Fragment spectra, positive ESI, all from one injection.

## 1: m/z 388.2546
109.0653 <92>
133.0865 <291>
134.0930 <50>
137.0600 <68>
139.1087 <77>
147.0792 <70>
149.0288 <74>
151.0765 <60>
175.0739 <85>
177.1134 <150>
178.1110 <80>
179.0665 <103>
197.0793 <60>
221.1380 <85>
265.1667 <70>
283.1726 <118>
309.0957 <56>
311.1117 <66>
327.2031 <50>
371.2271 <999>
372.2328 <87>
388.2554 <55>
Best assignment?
Best ion formula, uncertain: C16H38NO9+. This ion alone may not settle the call. (p = 0.77). Retention 157 s.
Annotated peaks: m/z 109.0653 C7H9O+; m/z 137.0600 C8H9O2+; m/z 327.2031 C14H31O8+ loss of C2H7NO; m/z 371.2271 C16H35O9+ loss of NH3; m/z 388.2554 C16H38NO9+ (precursor)

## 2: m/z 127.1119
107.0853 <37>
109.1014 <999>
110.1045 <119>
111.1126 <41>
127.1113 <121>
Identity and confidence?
C8H15O+; most likely C8H14O as [M+H]+. No structure assigned. (p = 0.73). Retention 171 s.
Annotated peaks: m/z 109.1014 C8H13+ loss of H2O; m/z 127.1113 C8H15O+ (precursor)

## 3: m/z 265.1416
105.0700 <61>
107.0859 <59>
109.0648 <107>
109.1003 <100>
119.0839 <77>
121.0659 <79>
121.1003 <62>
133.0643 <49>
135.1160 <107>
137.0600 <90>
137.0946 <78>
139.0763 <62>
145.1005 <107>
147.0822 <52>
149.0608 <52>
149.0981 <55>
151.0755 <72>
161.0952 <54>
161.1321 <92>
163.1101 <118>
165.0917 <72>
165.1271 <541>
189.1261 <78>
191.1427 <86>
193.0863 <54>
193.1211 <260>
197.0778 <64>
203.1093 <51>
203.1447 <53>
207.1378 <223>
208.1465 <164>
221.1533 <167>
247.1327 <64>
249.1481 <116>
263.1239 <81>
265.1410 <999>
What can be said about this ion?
Precursor loses C5H8 to 197.0778, C6H10O4 to 119.0839. Small ions: 161.1321 C12H17+, 139.0763 C8H11O2+, 107.0859 C8H11+. Candidate ion formulas, none certain: C13H22NaO4+ 0.13. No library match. Retention 172 s.

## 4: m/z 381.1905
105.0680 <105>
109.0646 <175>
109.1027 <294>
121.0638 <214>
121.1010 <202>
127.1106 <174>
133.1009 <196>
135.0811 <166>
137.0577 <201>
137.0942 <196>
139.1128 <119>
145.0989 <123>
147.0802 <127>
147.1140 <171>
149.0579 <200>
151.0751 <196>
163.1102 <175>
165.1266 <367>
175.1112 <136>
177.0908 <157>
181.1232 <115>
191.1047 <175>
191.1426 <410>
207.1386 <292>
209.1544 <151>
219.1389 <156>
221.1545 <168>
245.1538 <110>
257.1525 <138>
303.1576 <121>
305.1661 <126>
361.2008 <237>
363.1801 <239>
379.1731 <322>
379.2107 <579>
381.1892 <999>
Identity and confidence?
Best ion formula, uncertain: C20H29O7+. (p = 0.57). Retention 176 s.
Annotated peaks: m/z 109.0646 C7H9O+; m/z 121.0638 C8H9O+; m/z 127.1106 C8H15O+; m/z 147.0802 C10H11O+; m/z 151.0751 C9H11O2+; m/z 165.1266 C11H17O+; m/z 175.1112 C12H15O+; m/z 177.0908 C11H13O2+; m/z 181.1232 C11H17O2+; m/z 207.1386 C13H19O2+; m/z 209.1544 C13H21O2+; m/z 219.1389 C14H19O2+; m/z 221.1545 C14H21O2+; m/z 245.1538 C16H21O2+; m/z 257.1525 C17H21O2+; m/z 303.1576 C18H23O4+ loss of C2H6O3; m/z 363.1801 C20H27O6+ loss of H2O; m/z 381.1892 C20H29O7+ (precursor)

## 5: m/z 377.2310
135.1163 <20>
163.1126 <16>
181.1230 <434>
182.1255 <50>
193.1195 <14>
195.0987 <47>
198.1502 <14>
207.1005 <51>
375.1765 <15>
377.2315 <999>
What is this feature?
Best ion formula, uncertain: C20H34NaO5+. A better scan would help confirm this. (p = 0.75). Retention 196 s.
Annotated peaks: m/z 135.1163 C10H15+; m/z 181.1230 C11H17O2+; m/z 195.0987 C9H16NaO3+; m/z 207.1005 C12H15O3+; m/z 377.2315 C20H34NaO5+ (precursor)

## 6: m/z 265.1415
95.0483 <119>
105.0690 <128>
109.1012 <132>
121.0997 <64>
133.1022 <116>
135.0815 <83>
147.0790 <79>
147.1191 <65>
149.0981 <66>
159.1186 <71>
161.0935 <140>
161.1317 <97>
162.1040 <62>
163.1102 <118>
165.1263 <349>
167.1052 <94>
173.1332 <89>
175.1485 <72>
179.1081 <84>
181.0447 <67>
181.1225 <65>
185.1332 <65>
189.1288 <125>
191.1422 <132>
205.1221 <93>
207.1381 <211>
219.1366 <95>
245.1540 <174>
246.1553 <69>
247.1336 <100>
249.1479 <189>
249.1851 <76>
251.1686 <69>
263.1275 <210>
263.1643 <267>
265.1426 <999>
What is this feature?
Best ion formula, uncertain: C13H22NaO4+. (p = 0.57). Retention 197 s.
Annotated peaks: m/z 95.0483 C6H7O+; m/z 105.0690 C8H9+; m/z 109.1012 C8H13+; m/z 147.0790 C8H12NaO+; m/z 161.0935 C9H14NaO+; m/z 161.1317 C12H17+; m/z 162.1040 C11H14O+•; m/z 165.1263 C11H17O+; m/z 167.1052 C8H16NaO2+ loss of C5H6O2; m/z 173.1332 C13H17+ loss of H5NaO4; m/z 181.1225 C11H17O2+ loss of C2H5NaO2; m/z 205.1221 C13H17O2+ loss of H5NaO2; m/z 207.1381 C13H19O2+ loss of H3NaO2; m/z 219.1366 C12H20NaO2+ loss of CH2O2; m/z 265.1426 C13H22NaO4+ (precursor)

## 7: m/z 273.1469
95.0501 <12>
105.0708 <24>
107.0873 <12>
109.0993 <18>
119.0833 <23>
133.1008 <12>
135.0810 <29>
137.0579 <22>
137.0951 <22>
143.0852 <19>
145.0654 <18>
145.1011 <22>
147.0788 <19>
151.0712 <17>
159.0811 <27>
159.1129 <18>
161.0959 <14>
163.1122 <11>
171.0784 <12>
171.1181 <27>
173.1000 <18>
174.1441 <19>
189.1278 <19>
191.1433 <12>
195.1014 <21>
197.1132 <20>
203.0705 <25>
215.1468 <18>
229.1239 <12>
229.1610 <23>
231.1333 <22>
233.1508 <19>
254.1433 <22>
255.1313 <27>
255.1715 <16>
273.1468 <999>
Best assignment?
Best ion formula, uncertain: C15H22NaO3+. (p = 0.81). Retention 198 s.
Annotated peaks: m/z 95.0501 C6H7O+; m/z 105.0708 C8H9+; m/z 137.0579 C6H10NaO2+; m/z 137.0951 C9H13O+; m/z 143.0852 C11H11+; m/z 145.0654 C10H9O+; m/z 147.0788 C8H12NaO+; m/z 159.0811 C11H11O+; m/z 161.0959 C11H13O+; m/z 171.0784 C10H12NaO+; m/z 189.1278 C13H17O+ loss of C2H5NaO2; m/z 195.1014 C11H15O3+ loss of C4H7Na; m/z 273.1468 C15H22NaO3+ (precursor)

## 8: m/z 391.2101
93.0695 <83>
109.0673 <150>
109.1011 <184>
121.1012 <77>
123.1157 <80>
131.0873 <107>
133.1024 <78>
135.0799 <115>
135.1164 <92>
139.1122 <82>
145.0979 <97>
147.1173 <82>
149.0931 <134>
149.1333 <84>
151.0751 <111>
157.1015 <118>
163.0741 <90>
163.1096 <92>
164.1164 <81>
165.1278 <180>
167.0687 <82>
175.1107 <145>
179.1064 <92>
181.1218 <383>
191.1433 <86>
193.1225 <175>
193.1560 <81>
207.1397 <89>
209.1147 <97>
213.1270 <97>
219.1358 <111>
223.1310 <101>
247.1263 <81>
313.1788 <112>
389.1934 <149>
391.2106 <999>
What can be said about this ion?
Best ion formula, uncertain: C20H32NaO6+. (p = 0.54). Retention 201 s.
Annotated peaks: m/z 93.0695 C7H9+; m/z 109.1011 C8H13+; m/z 123.1157 C9H15+; m/z 135.1164 C10H15+; m/z 139.1122 C9H15O+; m/z 147.1173 C11H15+; m/z 149.0931 C8H14NaO+; m/z 149.1333 C11H17+; m/z 151.0751 C9H11O2+; m/z 157.1015 C12H13+; m/z 165.1278 C11H17O+; m/z 167.0687 C7H12NaO3+; m/z 175.1107 C12H15O+; m/z 179.1064 C11H15O2+; m/z 181.1218 C11H17O2+; m/z 193.1225 C12H17O2+; m/z 193.1560 C11H22NaO+; m/z 209.1147 C10H18NaO3+; m/z 213.1270 C15H17O+; m/z 219.1358 C12H20NaO2+; m/z 223.1310 C11H20NaO3+; m/z 391.2106 C20H32NaO6+ (precursor)

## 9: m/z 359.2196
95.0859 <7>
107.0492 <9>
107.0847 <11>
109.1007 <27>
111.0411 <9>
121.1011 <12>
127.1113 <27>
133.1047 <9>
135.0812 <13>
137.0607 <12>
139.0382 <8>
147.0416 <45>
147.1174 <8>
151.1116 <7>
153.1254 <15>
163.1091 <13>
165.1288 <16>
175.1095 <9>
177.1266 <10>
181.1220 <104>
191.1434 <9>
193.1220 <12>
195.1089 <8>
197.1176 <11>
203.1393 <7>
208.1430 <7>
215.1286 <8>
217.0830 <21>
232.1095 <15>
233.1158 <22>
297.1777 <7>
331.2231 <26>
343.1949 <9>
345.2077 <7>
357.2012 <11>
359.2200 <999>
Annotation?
Best ion formula, uncertain: C20H32NaO4+. (p = 0.85). Retention 214 s.
Annotated peaks: m/z 95.0859 C7H11+; m/z 107.0492 C7H7O+; m/z 107.0847 C8H11+; m/z 109.1007 C8H13+; m/z 111.0411 C4H8NaO2+; m/z 127.1113 C8H15O+; m/z 137.0607 C8H9O2+; m/z 139.0382 C7H7O3+; m/z 147.0416 C7H8NaO2+; m/z 147.1174 C11H15+; m/z 151.1116 C10H15O+; m/z 153.1254 C8H18NaO+; m/z 175.1095 C10H16NaO+; m/z 177.1266 C12H17O+; m/z 181.1220 C11H17O2+; m/z 193.1220 C12H17O2+; m/z 197.1176 C11H17O3+; m/z 203.1393 C12H20NaO+; m/z 215.1286 C11H19O4+; m/z 217.0830 C11H14NaO3+; m/z 331.2231 C19H32NaO3+ loss of CO; m/z 359.2200 C20H32NaO4+ (precursor)

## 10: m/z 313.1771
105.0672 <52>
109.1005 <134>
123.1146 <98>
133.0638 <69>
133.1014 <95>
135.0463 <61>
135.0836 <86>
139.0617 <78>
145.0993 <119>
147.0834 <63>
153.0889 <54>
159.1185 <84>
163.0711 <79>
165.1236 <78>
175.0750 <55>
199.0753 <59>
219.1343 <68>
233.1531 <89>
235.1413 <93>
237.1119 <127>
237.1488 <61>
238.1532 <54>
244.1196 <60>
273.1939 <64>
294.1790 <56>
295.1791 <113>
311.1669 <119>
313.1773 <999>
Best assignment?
Ion formula C18H26NaO3+; adduct and structure open. This ion alone may not settle the call. Retention 214 s.

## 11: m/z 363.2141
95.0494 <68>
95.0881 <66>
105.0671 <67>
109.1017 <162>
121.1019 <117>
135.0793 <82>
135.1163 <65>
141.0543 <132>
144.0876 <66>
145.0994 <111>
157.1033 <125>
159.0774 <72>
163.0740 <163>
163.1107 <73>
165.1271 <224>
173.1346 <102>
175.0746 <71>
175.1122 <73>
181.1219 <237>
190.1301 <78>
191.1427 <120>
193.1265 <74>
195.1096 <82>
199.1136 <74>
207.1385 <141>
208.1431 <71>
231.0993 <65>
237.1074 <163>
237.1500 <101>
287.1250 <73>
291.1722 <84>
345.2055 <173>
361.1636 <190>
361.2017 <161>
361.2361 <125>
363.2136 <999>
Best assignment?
Best ion formula, uncertain: C21H31O5+. A better scan would help confirm this. Retention 223 s.

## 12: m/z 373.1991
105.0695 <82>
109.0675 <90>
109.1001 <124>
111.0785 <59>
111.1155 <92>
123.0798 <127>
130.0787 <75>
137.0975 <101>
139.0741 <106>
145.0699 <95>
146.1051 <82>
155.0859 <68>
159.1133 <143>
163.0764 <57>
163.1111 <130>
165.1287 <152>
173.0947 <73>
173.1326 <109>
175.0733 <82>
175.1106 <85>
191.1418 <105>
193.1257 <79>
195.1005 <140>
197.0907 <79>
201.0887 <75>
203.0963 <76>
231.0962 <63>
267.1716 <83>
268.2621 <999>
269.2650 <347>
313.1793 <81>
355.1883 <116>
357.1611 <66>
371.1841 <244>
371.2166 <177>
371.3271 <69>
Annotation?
Best ion formula, uncertain: C20H30NaO5+. Retention 225 s.

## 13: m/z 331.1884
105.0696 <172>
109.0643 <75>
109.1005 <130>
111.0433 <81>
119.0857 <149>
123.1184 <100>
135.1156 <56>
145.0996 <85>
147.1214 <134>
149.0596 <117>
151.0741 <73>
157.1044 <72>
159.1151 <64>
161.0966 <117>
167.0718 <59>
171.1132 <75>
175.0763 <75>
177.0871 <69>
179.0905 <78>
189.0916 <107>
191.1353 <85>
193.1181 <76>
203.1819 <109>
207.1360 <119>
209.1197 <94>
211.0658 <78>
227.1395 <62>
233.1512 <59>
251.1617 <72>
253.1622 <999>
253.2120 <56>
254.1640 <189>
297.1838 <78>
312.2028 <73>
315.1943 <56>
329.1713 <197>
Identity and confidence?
Best ion formula, uncertain: C18H28NaO4+. Retention 225 s.

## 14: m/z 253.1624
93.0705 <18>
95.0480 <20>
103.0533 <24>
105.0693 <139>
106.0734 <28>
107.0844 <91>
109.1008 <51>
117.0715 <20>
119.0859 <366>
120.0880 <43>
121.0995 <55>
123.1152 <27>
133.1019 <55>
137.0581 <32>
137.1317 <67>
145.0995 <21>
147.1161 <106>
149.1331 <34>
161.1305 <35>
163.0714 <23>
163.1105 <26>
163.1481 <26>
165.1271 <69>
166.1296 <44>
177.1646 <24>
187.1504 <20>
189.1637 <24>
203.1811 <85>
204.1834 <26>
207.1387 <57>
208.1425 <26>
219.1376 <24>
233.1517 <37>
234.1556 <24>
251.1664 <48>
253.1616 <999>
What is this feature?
Best ion formula, uncertain: C15H25OS+. A better scan would help confirm this. (p = 0.82). Retention 226 s.
Annotated peaks: m/z 93.0705 C7H9+; m/z 95.0480 C6H7O+; m/z 103.0533 C8H7+; m/z 105.0693 C8H9+; m/z 107.0844 C8H11+; m/z 109.1008 C8H13+; m/z 119.0859 C9H11+; m/z 137.1317 C10H17+; m/z 147.1161 C11H15+; m/z 149.1331 C11H17+; m/z 163.1481 C12H19+ loss of C3H6OS; m/z 165.1271 C11H17O+ loss of C4H8S; m/z 177.1646 C13H21+ loss of C2H4OS; m/z 187.1504 C11H23S+ loss of C4H2O; m/z 189.1637 C14H21+ loss of CH4OS; m/z 253.1616 C15H25OS+ (precursor)

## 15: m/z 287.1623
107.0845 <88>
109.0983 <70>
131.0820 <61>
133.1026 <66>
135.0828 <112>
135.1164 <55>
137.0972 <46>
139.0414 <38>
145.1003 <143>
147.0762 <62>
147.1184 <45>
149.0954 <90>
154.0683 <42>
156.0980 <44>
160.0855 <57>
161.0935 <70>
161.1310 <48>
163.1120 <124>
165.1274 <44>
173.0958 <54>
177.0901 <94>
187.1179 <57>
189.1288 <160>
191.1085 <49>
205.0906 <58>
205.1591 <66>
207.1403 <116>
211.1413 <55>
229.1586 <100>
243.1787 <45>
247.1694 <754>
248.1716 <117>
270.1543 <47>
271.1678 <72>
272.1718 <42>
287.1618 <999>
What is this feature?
Best ion formula, uncertain: C16H24NaO3+. (p = 0.81). Retention 228 s.
Annotated peaks: m/z 107.0845 C8H11+; m/z 135.1164 C10H15+; m/z 149.0954 C10H13O+; m/z 161.0935 C9H14NaO+; m/z 165.1274 C11H17O+; m/z 173.0958 C12H13O+; m/z 177.0901 C11H13O2+; m/z 205.1591 C14H21O+ loss of C2H3NaO2; m/z 229.1586 C16H21O+ loss of H3NaO2; m/z 247.1694 C16H23O2+ loss of HNaO; m/z 287.1618 C16H24NaO3+ (precursor)
Chance of each structure for C16H24O3 [M+Na]+: 3,5-ditert-butyl-2-methoxybenzoic acid, COc1c(C(=O)O)cc(C(C)(C)C)cc1C(C)(C)C (10%); none of these (90%)

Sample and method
Organism: Cyanobacteria
MS platform: maXis
Study: Cyanobacteria Plate 32 33 34
